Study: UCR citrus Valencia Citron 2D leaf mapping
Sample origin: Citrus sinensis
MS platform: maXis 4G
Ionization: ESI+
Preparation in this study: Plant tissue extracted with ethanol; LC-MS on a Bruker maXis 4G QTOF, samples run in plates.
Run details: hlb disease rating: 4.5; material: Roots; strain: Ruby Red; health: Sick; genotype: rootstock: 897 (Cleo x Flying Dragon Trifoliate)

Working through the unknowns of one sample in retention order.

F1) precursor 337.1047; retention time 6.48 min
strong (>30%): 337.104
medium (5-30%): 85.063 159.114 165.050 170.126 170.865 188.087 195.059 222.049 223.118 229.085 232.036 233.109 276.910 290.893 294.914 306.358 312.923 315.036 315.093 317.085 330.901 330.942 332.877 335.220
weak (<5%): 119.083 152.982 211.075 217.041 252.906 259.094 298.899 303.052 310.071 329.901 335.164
Best ion formula, uncertain: C18H18NaO5+. This ion alone may not settle the call.

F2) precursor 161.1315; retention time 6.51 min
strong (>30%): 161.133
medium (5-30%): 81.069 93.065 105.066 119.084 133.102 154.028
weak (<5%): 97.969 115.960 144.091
Best ion formula, uncertain: C12H17+.

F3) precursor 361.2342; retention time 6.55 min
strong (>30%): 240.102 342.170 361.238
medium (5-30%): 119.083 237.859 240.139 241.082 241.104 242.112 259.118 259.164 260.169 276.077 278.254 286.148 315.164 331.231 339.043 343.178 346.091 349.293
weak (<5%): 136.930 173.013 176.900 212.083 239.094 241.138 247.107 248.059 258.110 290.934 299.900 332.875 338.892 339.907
Best ion formula, uncertain: C20H34NaO4+. This scan alone may not settle the call. Some main peaks are unassigned, so the spectrum may be mixed.

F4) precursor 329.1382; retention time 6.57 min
strong (>30%): 199.076 [C13H11O2+] 227.071 [C14H11O3+] 245.082 [C14H13O4+ loss of C5H8O]
medium (5-30%): 128.062 171.081 [C12H11O+] 175.036 181.067 228.072 229.077 239.067 327.161 329.141 [C19H21O5+ (precursor)]
weak (<5%): 116.984 184.050 200.080 247.093 254.099 271.094 [C16H15O4+ loss of C3H6O] 299.901
Ion C19H21O5+, likely [M+H]+ of C19H20O5; structure open. This scan alone may not settle the call. (p = 0.78)

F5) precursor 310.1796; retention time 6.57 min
strong (>30%): 105.032 [C7H5O+] 121.065 [C8H9O+] 242.117 [C15H16NO2+ loss of C5H8] 310.180 [C20H24NO2+ (precursor)]
medium (5-30%): 106.037 122.069 148.073 189.133 229.085 243.120 251.069 266.075 275.080 287.089
weak (<5%): 95.048 [C6H7O+] 242.079 267.102 278.087 303.056
Composition C20H24NO2+; not identified further. This scan alone may not settle the call. (p = 0.93)

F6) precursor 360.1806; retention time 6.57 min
strong (>30%): 240.101 [C15H14NO2+]
medium (5-30%): 175.035 197.084 212.075 229.091 241.105 258.112 [C15H16NO3+] 342.169 [C20H24NO4+ loss of H2O]
weak (<5%): 225.077 [C11H13O5+] 247.094 [C14H15O4+] 360.177 [C20H26NO5+ (precursor)]
Best ion formula, uncertain: C20H26NO5+. (p = 0.71)

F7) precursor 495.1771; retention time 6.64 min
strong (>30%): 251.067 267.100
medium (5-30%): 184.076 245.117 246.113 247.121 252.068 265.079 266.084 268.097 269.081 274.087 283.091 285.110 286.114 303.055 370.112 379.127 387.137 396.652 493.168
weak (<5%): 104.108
Ranked ion formulas (unconfirmed): C26H27N2O8+ (score 0.09, explains 92%).

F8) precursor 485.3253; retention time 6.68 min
strong (>30%): 413.268 [C26H37O4+ loss of C4H8O] 485.325 [C30H45O5+ (precursor)]
medium (5-30%): 81.069 [C6H9+] 119.084 [C9H11+] 135.079 149.094 161.095 [C11H13O+] 173.098 175.041 187.112 [C13H15O+] 189.057 189.129 [C13H17O+] 227.076 245.117 [C15H17O3+] 247.167 [C16H23O2+] 272.050 274.085 351.227 367.261 [C25H35O2+] 395.260 [C26H35O3+ loss of C4H10O2] 414.273 449.305 [C30H41O3+ loss of 2 H2O] 467.317 [C30H43O4+ loss of H2O] 471.181
weak (<5%): 145.102 [C11H13+] 161.134 182.099 193.120 275.070 283.133 [C18H19O3+] 287.208 293.186 297.147 [C19H21O3+] 379.121 450.317
Ion C30H45O5+, likely [M+H]+ of C30H44O5; structure open. (p = 0.84)

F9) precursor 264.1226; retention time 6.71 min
strong (>30%): 113.059 [C6H9O2+] 134.061 [C8H8NO+] 264.124 [C14H18NO4+ (precursor)]
medium (5-30%): 106.064 [C7H8N+] 112.900 114.067 116.048 151.056 162.134 173.058 [C11H9O2+ loss of C3H9NO2] 177.049 181.074 186.051 186.089 189.057 191.069 [C11H11O3+ loss of C3H7NO] 194.961 199.942 202.162 208.889 209.059 211.073 221.927 236.127 [C13H18NO3+ loss of CO] 242.080 243.100
Ion C14H18NO4+, likely [M+H]+ of C14H17NO4; structure open. (p = 0.72)

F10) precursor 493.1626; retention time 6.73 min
strong (>30%): 493.162 [C29H26NaO6+ (precursor)]
medium (5-30%): 265.084
weak (<5%): 251.067 [C14H12NaO3+] 252.069 266.086 267.099 [C15H16NaO3+]
Ion C29H26NaO6+, likely [M+Na]+ of C29H26O6; structure open. Likely class: Coumarins and derivatives. (p = 0.82)

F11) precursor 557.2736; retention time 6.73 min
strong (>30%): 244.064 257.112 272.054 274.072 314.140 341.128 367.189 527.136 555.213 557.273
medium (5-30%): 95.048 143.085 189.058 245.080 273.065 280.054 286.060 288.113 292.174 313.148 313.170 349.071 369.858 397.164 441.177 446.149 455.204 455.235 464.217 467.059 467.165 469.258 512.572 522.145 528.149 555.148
Best ion formula, uncertain: C29H42NaO9+. This scan alone may not settle the call. Some main peaks are unassigned, so the spectrum may be mixed.

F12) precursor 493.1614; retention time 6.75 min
strong (>30%): 493.162 [C29H26NaO6+ (precursor)]
medium (5-30%): 251.067 [C14H12NaO3+] 265.082 [C15H14NaO3+]
weak (<5%): 82.074 159.120 181.080 190.064 192.990 195.053 263.076 266.081 271.132 272.261 280.089 281.074 295.078 302.977 303.144 313.157 342.122 363.063 [C22H12NaO4+] 394.832 400.850 412.186 415.112 [C23H20NaO6+ loss of C6H6] 416.125 417.013 423.185 453.169 462.473 471.188 473.187 477.066 482.495 490.176 491.198
Ion C29H26NaO6+, likely [M+Na]+ of C29H26O6; structure open. This scan alone may not settle the call. (p = 0.77)

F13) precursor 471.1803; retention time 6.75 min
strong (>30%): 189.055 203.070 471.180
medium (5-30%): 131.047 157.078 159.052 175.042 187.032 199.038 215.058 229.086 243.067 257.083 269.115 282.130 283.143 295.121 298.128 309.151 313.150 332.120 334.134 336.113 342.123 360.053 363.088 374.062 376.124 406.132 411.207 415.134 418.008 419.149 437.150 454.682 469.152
Composition C29H27O6+; not identified further. This scan alone may not settle the call.

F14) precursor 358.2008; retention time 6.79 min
strong (>30%): 313.143 [C19H21O4+ loss of C2H7N]
medium (5-30%): 214.064 215.035 [C12H7O4+] 217.046 246.079 257.080 [C15H13O4+] 267.025 271.078 288.922 304.072 306.068 308.941 311.358 314.143 326.061 337.064 356.140
weak (<5%): 133.101 [C10H13+] 177.055 [C10H9O3+] 183.085 201.052 255.101 [C16H15O3+] 264.900 264.987 269.120 271.104 290.894 293.034 309.912 315.148 336.984
Best ion formula, uncertain: C21H28NO4+. (p = 0.58)

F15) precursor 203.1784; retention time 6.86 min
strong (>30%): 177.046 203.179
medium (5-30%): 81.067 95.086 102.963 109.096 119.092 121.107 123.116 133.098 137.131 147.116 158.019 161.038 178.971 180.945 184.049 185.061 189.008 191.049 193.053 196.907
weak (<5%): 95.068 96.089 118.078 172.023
Best ion formula, uncertain: C15H23+. This scan alone may not settle the call.

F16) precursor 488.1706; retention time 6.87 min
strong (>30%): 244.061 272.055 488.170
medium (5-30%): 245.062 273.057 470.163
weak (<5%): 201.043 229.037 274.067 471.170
Losses from the precursor: H2O to 470.163. Ranked ion formulas (unconfirmed): C23H31NNaO7S+ (score 0.24, explains 95%).
